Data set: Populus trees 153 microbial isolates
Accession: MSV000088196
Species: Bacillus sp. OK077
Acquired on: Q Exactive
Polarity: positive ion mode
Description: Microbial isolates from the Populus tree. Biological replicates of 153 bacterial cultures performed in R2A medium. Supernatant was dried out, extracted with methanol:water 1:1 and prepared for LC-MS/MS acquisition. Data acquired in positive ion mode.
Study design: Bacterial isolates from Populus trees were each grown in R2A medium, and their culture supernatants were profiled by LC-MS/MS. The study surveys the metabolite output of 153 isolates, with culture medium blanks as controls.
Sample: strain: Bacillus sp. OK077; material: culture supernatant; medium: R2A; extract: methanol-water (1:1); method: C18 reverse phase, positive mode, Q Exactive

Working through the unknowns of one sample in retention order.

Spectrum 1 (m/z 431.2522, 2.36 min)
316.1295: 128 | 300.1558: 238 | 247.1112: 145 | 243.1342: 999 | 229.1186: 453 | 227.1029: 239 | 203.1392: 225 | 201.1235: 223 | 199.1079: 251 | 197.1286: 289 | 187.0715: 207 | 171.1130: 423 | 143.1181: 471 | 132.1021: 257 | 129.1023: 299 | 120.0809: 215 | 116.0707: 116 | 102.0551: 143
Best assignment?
Ion C19H35N4O7+, likely [M+H]+ of C19H34N4O7; structure open. (p = 0.86).
Annotated peaks: 300.1558 = C13H22N3O5+ loss of C6H13NO2; 243.1342 = C11H19N2O4+ loss of C8H16N2O3; 229.1186 = C10H17N2O4+; 227.1029 = C10H15N2O4+; 203.1392 = C9H19N2O3+; 201.1235 = C9H17N2O3+; 199.1079 = C9H15N2O3+; 197.1286 = C10H17N2O2+; 187.0715 = C7H11N2O4+; 171.1130 = C8H15N2O2+; 143.1181 = C7H15N2O+; 132.1021 = C6H14NO2+; 116.0707 = C5H10NO2+; 102.0551 = C4H8NO2+

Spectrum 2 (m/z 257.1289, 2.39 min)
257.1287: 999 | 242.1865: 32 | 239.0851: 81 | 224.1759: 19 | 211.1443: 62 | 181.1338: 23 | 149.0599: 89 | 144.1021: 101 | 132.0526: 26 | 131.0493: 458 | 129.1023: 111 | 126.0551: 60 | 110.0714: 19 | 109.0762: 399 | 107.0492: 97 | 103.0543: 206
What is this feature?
Ion formula probably C15H17N2O2+. (p = 0.81).
Annotated peaks: 257.1287 = precursor; 149.0599 = C9H9O2+ loss of C6H8N2; 131.0493 = C9H7O+ loss of C6H10N2O; 126.0551 = C6H8NO2+ loss of C9H9N; 109.0762 = C6H9N2+ loss of C9H8O2; 107.0492 = C7H7O+ loss of C8H10N2O; 103.0543 = C8H7+ loss of C7H10N2O2

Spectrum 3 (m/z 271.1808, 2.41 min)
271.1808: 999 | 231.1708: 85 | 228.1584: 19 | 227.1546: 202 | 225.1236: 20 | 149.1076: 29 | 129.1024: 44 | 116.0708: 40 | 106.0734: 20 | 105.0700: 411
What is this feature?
Low-mass fragments fit 149.1076 C9H13N2+, 105.0700 C8H9+. Candidate ion formulas, none certain: C17H23N2O+ 0.43.

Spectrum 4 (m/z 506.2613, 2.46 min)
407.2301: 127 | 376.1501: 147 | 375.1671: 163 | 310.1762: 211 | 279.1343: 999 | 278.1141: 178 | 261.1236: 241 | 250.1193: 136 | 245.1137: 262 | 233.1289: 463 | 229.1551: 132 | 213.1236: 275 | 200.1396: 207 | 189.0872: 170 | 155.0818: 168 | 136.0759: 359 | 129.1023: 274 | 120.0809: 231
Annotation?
Ion formula probably C24H36N5O7+. (p = 0.58).
Annotated peaks: 407.2301 = C20H31N4O5+ loss of C4H5NO2; 376.1501 = C18H22N3O6+ loss of C6H14N2O; 375.1671 = C18H23N4O5+ loss of C6H13NO2; 310.1762 = C15H24N3O4+ loss of C9H12N2O3; 279.1343 = C14H19N2O4+; 278.1141 = C13H16N3O4+; 261.1236 = C14H17N2O3+; 250.1193 = C12H16N3O3+; 245.1137 = C10H17N2O5+; 233.1289 = C13H17N2O2+; 229.1551 = C11H21N2O3+; 213.1236 = C10H17N2O3+; 200.1396 = C9H18N3O2+; 189.0872 = C7H13N2O4+; 155.0818 = C7H11N2O2+; 136.0759 = C8H10NO+

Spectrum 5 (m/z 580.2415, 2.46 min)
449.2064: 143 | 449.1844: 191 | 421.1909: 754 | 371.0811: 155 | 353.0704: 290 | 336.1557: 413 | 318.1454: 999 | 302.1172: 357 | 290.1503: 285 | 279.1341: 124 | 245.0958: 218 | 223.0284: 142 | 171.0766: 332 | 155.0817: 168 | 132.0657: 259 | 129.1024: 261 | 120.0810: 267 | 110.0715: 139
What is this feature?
Low-mass fragments fit 171.0766 C7H11N2O3+, 155.0817 C7H11N2O2+, 132.0657 C5H10NO3+, 110.0715 C5H8N3+.

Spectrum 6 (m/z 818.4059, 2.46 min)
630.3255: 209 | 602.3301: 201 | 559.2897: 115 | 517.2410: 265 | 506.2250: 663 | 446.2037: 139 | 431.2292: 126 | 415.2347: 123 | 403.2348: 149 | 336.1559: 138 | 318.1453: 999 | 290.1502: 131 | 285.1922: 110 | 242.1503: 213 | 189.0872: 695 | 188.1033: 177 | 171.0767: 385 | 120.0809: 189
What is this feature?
Low-mass fragments fit 171.0767 C7H11N2O3+.

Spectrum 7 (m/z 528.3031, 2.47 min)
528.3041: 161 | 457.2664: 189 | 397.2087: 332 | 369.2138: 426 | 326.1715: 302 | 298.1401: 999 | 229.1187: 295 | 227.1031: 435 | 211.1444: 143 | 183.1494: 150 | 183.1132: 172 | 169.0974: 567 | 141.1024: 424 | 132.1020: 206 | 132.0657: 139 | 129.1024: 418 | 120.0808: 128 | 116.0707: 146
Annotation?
Ion C24H42N5O8+, likely [M+H]+ of C24H41N5O8; structure open. A better scan would help confirm this. (p = 0.71).
Annotated peaks: 528.3041 = precursor; 457.2664 = C21H37N4O7+ loss of C3H5NO; 397.2087 = C18H29N4O6+ loss of C6H13NO2; 369.2138 = C17H29N4O5+ loss of C7H13NO3; 326.1715 = C15H24N3O5+; 298.1401 = C13H20N3O5+; 229.1187 = C10H17N2O4+; 227.1031 = C10H15N2O4+; 211.1444 = C11H19N2O2+; 183.1494 = C10H19N2O+; 183.1132 = C9H15N2O2+; 169.0974 = C8H13N2O2+; 141.1024 = C7H13N2O+; 132.1020 = C6H14NO2+; 132.0657 = C5H10NO3+; 116.0707 = C5H10NO2+

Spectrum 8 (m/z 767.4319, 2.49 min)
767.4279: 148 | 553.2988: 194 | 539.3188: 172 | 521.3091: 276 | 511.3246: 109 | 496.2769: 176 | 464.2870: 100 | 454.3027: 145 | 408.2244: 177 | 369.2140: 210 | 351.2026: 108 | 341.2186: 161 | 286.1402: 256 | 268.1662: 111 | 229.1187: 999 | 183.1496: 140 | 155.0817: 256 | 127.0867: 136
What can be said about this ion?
Low-mass fragments fit 155.0817 C7H11N2O2+, 127.0867 C6H11N2O+.

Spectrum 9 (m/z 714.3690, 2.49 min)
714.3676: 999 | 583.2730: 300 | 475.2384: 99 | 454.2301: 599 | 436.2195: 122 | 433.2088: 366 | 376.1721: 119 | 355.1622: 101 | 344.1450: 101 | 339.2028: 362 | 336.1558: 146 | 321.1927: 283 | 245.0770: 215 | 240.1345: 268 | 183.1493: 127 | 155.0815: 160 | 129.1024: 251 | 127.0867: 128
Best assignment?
Candidate ion formulas, none certain: C38H46F2N9O3+ 0.89. Top candidate: [M+H]+ of C38H45F2N9O3. Under C38H46F2N9O3+: assigned ions: 321.1927 C16H25N4O3+, 240.1345 C11H18N3O3+, 183.1493 C10H19N2O+, 155.0815 C7H11N2O2+, 127.0867 C6H11N2O+.

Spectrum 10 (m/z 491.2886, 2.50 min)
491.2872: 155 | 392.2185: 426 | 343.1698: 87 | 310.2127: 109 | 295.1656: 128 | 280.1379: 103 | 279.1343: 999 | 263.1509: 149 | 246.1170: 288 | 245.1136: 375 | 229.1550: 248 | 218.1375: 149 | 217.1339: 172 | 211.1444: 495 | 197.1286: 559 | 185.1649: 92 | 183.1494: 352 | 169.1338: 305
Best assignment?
Low-mass fragments fit 169.1338 C9H17N2O+.

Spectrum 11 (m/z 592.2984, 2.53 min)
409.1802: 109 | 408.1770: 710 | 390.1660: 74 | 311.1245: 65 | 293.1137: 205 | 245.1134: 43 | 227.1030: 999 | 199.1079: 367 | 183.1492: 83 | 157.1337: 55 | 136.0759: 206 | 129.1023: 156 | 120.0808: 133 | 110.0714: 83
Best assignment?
Ion C28H42N5O9+, likely [M+H]+ of C28H41N5O9; structure open. (p = 0.71).
Annotated peaks: 408.1770 = C19H26N3O7+ loss of C9H16N2O2; 390.1660 = C19H24N3O6+; 311.1245 = C14H19N2O6+; 293.1137 = C14H17N2O5+; 245.1134 = C10H17N2O5+; 227.1030 = C10H15N2O4+; 199.1079 = C9H15N2O3+; 183.1492 = C10H19N2O+; 157.1337 = C8H17N2O+; 136.0759 = C8H10NO+; 110.0714 = C5H8N3+
Possible structures for C28H41N5O9 [M+H]+ (probability): CCC(C)C(NC(=O)C1CCCN1C(=O)C(N)CCC(=O)O)C(=O)NC(Cc1ccc(O)cc1)C(=O)NC(C)C(=O)O, p=0.18; CC(C)CC(N)C(=O)N1CCCC1C(=O)NC(CCC(=O)O)C(=O)NC(Cc1ccc(O)cc1)C(=O)NC(C)C(=O)O (in silico), p=0.05; not listed, p=0.77

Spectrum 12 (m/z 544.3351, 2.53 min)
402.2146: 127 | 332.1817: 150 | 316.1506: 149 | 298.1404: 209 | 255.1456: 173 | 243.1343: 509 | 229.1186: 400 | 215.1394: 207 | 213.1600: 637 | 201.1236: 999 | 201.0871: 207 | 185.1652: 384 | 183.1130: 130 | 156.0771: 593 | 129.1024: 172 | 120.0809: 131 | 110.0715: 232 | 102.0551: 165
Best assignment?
Ion formula probably C25H46N5O8+. Another ion of the same compound would help confirm this. (p = 0.61).
Annotated peaks: 402.2146 = C22H30N2O5+•; 332.1817 = C14H26N3O6+; 316.1506 = C13H22N3O6+; 298.1404 = C13H20N3O5+; 255.1456 = C11H19N4O3+; 243.1343 = C11H19N2O4+; 229.1186 = C10H17N2O4+; 215.1394 = C10H19N2O3+; 213.1600 = C11H21N2O2+; 201.1236 = C9H17N2O3+; 201.0871 = C8H13N2O4+; 185.1652 = C10H21N2O+; 183.1130 = C9H15N2O2+; 156.0771 = C6H10N3O2+; 110.0715 = C5H8N3+; 102.0551 = C4H8NO2+

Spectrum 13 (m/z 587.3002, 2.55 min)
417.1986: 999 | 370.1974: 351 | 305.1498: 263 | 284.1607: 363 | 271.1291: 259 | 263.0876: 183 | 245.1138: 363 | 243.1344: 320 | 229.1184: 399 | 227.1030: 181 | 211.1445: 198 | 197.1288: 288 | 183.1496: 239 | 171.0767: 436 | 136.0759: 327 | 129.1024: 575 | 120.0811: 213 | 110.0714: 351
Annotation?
Low-mass fragments fit 171.0767 C7H11N2O3+, 136.0759 C8H10NO+, 110.0714 C5H8N3+. Often a marker: 136.0759 (tyrosine immonium), 110.0714 (histidine immonium); isomers are possible.

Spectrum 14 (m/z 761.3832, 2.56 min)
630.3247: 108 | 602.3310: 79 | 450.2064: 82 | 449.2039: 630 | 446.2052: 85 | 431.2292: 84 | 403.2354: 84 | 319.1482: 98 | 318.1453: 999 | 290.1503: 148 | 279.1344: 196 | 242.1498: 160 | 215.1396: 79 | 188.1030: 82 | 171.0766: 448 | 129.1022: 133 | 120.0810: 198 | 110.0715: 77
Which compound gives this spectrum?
Low-mass fragments fit 171.0766 C7H11N2O3+, 110.0715 C5H8N3+.

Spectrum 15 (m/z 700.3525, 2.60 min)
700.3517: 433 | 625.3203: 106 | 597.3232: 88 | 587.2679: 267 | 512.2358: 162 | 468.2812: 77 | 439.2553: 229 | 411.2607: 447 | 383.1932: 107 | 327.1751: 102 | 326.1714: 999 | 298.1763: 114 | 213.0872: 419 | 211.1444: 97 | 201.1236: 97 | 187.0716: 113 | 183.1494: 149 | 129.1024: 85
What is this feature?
Neutral losses: C2H5NO2 to 625.3203.

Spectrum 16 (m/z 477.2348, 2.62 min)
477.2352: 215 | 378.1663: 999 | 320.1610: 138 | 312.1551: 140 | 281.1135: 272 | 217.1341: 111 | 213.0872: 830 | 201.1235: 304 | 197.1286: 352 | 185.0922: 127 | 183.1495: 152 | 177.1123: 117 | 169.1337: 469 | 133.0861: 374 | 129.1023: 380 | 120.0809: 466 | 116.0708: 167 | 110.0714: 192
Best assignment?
Ion C23H33N4O7+, likely [M+H]+ of C23H32N4O7; structure open. (p = 0.77).
Annotated peaks: 477.2352 = precursor; 378.1663 = C18H24N3O6+ loss of C5H9NO; 320.1610 = C16H22N3O4+ loss of C7H11NO3; 312.1551 = C14H22N3O5+ loss of C9H11NO2; 281.1135 = C13H17N2O5+ loss of C10H16N2O2; 217.1341 = C13H17N2O+; 213.0872 = C9H13N2O4+; 201.1235 = C9H17N2O3+; 197.1286 = C10H17N2O2+; 185.0922 = C8H13N2O3+; 183.1495 = C10H19N2O+; 177.1123 = C8H17O4+; 169.1337 = C9H17N2O+; 133.0861 = C6H13O3+; 116.0708 = C5H10NO2+; 110.0714 = C5H8N3+
Possible structures for C23H32N4O7 [M+H]+ (probability): CC(C)C(N)C(=O)N1CCCC1C(=O)NC(CC(=O)O)C(=O)NC(Cc1ccccc1)C(=O)O (in silico), p=0.08; CC(C)C(N)C(=O)N1CCCC1C(=O)NC(Cc1ccccc1)C(=O)NC(CC(=O)O)C(=O)O (in silico), p=0.03; not listed, p=0.89

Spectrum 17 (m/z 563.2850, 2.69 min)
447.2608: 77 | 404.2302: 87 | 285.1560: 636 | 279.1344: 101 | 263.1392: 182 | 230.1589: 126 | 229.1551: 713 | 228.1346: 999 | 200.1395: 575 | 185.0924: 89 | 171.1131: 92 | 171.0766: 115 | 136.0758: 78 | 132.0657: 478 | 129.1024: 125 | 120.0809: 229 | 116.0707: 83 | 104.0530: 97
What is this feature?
Low-mass fragments fit 171.1131 C8H15N2O2+, 171.0766 C7H11N2O3+, 136.0758 C8H10NO+, 132.0657 C5H10NO3+, 116.0707 C5H10NO2+.

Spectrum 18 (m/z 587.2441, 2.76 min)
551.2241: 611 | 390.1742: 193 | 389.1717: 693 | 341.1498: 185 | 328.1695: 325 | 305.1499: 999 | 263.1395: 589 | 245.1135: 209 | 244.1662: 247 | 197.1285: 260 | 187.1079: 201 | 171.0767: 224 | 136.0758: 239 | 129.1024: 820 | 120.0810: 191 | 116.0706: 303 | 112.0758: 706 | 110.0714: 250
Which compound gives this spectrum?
Ion C26H39N2O13+, likely [M+H]+ of C26H38N2O13; structure open. (p = 0.87).
Annotated peaks: 551.2241 = C26H35N2O11+ loss of 2 H2O; 389.1717 = C20H25N2O6+ loss of C6H14O7; 328.1695 = C23H22NO+; 305.1499 = C16H21N2O4+; 263.1395 = C14H19N2O3+; 245.1135 = C10H17N2O5+; 197.1285 = C10H17N2O2+; 187.1079 = C8H15N2O3+; 171.0767 = C7H11N2O3+; 136.0758 = C8H10NO+; 116.0706 = C5H10NO2+; 112.0758 = C6H10NO+

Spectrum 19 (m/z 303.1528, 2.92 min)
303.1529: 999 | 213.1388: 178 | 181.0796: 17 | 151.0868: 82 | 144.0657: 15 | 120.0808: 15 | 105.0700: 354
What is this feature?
Candidate ion formulas, none certain: C17H23N2OS+ 0.82. Top candidate: [M+H]+ of C17H22N2OS. Under C17H23N2OS+: fragments: 213.1388 C14H17N2+, 181.0796 C9H13N2S+, 151.0868 C8H11N2O+, 105.0700 C8H9+.

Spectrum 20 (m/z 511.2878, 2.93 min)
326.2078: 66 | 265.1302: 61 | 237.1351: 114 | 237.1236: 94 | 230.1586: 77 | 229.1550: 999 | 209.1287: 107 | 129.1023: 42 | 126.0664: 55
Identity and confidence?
Ion formula probably C23H39N6O7+. Another ion of the same compound would help confirm this. (p = 0.69).
Annotated peaks: 326.2078 = C16H28N3O4+ loss of C7H11N3O3; 265.1302 = C12H17N4O3+; 237.1351 = C11H17N4O2+; 237.1236 = C12H17N2O3+; 229.1550 = C11H21N2O3+; 209.1287 = C11H17N2O2+; 126.0664 = C5H8N3O+

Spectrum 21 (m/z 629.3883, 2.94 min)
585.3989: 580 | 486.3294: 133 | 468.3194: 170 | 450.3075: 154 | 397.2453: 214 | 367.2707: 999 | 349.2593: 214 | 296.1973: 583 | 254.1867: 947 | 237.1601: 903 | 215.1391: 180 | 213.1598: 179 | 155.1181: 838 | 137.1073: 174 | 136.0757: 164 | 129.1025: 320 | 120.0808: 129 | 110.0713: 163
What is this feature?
Neutral losses: CO2 to 585.3989. Low-mass fragments fit 155.1181 C8H15N2O+, 137.1073 C8H13N2+, 136.0757 C8H10NO+, 110.0713 C5H8N3+. Often a marker: 136.0757 (tyrosine immonium), 110.0713 (histidine immonium); isomers are possible. Candidate ion formulas, none certain: C29H53N6O9+ 0.14.

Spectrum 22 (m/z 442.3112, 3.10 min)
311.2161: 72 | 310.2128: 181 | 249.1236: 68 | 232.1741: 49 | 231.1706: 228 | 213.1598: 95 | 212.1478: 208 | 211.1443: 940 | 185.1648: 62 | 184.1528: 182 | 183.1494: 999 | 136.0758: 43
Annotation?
Ion formula probably C22H41N4O5+. What was isolated is the M+1 isotope of that ion. (p = 0.51)

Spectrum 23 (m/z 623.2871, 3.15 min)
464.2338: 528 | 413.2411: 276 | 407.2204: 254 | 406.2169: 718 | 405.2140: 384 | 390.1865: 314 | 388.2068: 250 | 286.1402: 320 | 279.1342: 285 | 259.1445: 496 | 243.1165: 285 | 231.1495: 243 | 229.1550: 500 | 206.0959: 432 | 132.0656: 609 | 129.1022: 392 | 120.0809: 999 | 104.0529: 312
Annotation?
Low-mass fragments fit 132.0656 C5H10NO3+.

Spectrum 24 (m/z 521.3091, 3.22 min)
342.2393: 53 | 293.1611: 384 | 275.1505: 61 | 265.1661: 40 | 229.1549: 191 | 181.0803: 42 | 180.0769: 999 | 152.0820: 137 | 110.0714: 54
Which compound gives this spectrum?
Ion C25H41N6O6+, likely [M+H]+ of C25H40N6O6; structure open. A better scan would help confirm this. (p = 0.71).
Annotated peaks: 342.2393 = C17H32N3O4+ loss of C8H9N3O2; 293.1611 = C14H21N4O3+; 275.1505 = C14H19N4O2+; 265.1661 = C13H21N4O2+; 229.1549 = C11H21N2O3+; 180.0769 = C8H10N3O2+; 152.0820 = C7H10N3O+; 110.0714 = C5H8N3+

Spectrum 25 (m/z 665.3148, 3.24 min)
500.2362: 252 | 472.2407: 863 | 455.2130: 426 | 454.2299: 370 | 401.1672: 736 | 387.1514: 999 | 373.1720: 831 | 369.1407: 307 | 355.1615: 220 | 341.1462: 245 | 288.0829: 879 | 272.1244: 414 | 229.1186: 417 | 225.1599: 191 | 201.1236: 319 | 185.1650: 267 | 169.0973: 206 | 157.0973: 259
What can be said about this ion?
Low-mass fragments fit 169.0973 C8H13N2O2+, 157.0973 C7H13N2O2+. Candidate ion formulas, none certain: C30H45N6O11+ 0.09.
